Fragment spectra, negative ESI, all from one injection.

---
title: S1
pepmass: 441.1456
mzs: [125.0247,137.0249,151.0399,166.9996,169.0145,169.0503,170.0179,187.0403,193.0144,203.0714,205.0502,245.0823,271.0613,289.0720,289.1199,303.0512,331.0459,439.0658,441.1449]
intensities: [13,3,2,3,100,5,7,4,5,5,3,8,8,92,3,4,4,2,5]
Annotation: Tentative formulas, best first: C18H25N4O7S- (94% of fragment height).

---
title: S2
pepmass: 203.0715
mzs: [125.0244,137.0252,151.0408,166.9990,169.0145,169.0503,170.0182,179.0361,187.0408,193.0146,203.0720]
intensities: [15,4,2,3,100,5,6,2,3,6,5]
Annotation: Ion formula probably C12H11O3-. Much of the strong signal is not assigned to this ion.

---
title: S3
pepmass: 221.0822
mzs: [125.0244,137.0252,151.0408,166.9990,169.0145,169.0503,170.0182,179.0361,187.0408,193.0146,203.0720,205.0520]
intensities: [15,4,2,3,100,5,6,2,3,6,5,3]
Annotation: Composition C12H13O4-; not identified further. Much of the strong signal is not assigned to this ion.

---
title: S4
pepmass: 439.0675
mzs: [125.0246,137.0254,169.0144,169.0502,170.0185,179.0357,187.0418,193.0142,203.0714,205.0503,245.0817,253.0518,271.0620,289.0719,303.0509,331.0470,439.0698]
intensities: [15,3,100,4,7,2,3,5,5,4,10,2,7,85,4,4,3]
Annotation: Ion formula probably C22H15O10-. (p = 0.86).
Annotated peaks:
169.0144 = C7H5O5-
193.0142 = C9H5O5-
205.0503 = C11H9O4-
271.0620 = C15H11O5-
439.0698 = precursor

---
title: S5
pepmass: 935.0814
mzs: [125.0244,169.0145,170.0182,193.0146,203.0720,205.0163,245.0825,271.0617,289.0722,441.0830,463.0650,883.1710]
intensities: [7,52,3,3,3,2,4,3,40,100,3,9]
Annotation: Ion formula probably C41H27O26-. (p = 0.51).
Annotated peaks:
169.0145 = C7H5O5-
245.0825 = C14H13O4-
289.0722 = C15H13O6-
441.0830 = C22H17O10-

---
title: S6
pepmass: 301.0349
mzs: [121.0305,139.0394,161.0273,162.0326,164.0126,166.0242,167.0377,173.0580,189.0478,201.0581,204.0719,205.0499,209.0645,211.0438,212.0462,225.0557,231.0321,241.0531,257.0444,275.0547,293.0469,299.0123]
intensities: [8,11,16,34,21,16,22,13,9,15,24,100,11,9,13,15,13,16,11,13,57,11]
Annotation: Ion formula probably C15H9O7-.

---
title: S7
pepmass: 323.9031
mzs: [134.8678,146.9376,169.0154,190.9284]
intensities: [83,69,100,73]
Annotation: Reads as inorganic or metal-containing ion. (p = 0.65).

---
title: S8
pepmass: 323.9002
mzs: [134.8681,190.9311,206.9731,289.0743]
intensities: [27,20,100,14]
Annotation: Reads as inorganic or metal-containing ion. (p = 0.80).

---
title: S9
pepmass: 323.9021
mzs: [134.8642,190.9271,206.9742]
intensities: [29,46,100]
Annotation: Reads as inorganic or metal-containing ion. (p = 0.80).
